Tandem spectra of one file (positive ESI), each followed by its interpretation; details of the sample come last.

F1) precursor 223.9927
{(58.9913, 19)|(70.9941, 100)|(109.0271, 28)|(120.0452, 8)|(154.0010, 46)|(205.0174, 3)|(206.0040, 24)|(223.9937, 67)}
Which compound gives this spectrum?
Formula candidates: C9H7NO2PS+ 0.20. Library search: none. Eluted at 22.2 min.

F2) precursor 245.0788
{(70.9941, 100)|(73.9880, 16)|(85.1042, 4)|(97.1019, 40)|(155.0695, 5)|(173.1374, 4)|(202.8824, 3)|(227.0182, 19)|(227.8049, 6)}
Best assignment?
Composition C12H14NaO4+; not identified further. This ion alone may not settle the call. Some main peaks are unassigned, so the spectrum may be mixed. Eluted at 22.5 min.

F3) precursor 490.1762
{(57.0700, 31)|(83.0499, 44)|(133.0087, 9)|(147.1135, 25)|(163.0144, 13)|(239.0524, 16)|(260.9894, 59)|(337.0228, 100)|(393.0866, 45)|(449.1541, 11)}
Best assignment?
Small ions: 57.0700 C4H9+. Formula: undetermined. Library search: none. Eluted at 22.5 min.

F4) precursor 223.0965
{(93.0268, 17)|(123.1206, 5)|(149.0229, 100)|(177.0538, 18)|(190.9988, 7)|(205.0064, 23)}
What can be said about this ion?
Tentatively Diethyl phthalate, CCOC(=O)c1ccccc1C(=O)OCC (C12H14O4, [M+H]+). (p = 0.56). Eluted at 22.5 min.
Chance of each structure for C12H14O4 [M+H]+: Diethyl phthalate, CCOC(=O)c1ccccc1C(=O)OCC: 56% | Monobutyl phthalate, CCCCOC(=O)c1ccccc1C(=O)O: 5% | something else: 39%
Fragment ions: 149.0229 C8H5O3+ (C4H10O lost) | 177.0538 C10H9O3+ (C2H6O lost)

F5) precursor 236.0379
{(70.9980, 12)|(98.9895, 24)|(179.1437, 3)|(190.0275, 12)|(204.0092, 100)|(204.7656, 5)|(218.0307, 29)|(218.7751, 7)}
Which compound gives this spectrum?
Losses from the precursor: CH4O to 204.0092. Formula candidates: C11H10NO3S+ 0.48. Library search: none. Eluted at 22.9 min.

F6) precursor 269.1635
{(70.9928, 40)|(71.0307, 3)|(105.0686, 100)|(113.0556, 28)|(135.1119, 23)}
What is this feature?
Tentatively 1,3-Diphenethylurea, O=C(NCCc1ccccc1)NCCc1ccccc1 or a related isomer (C17H20N2O, [M+H]+). Class: Benzene and substituted derivatives. This scan alone may not settle the call. (p = 0.51). Eluted at 23.0 min.
Chance of each structure for C17H20N2O [M+H]+: 1,3-Diphenethylurea, O=C(NCCc1ccccc1)NCCc1ccccc1: 44% | something else: 56%
Fragment ions: 105.0686 C8H9+

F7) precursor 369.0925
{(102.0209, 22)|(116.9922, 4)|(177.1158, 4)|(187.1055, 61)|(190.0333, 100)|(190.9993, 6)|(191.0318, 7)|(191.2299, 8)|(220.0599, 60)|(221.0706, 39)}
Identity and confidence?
Formula candidates: C15H17N2O9+ 0.42. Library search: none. Eluted at 23.1 min.

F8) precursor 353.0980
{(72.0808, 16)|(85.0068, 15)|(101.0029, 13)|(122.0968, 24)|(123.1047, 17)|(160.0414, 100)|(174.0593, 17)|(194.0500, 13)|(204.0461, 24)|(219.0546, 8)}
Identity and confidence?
Ion C16H21N2O3S2+, likely [M+H]+ of C16H20N2O3S2; structure open. Class: Carboxylic acids and derivatives. This scan alone may not settle the call. (p = 0.74). Eluted at 23.2 min.
Chance of each structure for C16H20N2O3S2 [M+H]+: Watasemycin B, CC1SC(c2ccccc2O)=NC1C1SCC(C)(C(=O)O)N1C: 36% | something else: 64%
Fragment ions: 72.0808 C4H10N+ | 122.0968 C8H12N+ | 160.0414 C6H10NO2S+ | 174.0593 C7H12NO2S+ | 204.0461 C11H10NOS+

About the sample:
Organism: Streptomyces sp.
Mass spectrometer: 6530A Q-TOF LC/MS
Sample metadata: latitude and longitude as deposited: 18.06 N, 89.48 W; strain: KL109B
Title: Mexican Actinobacterial Isolates
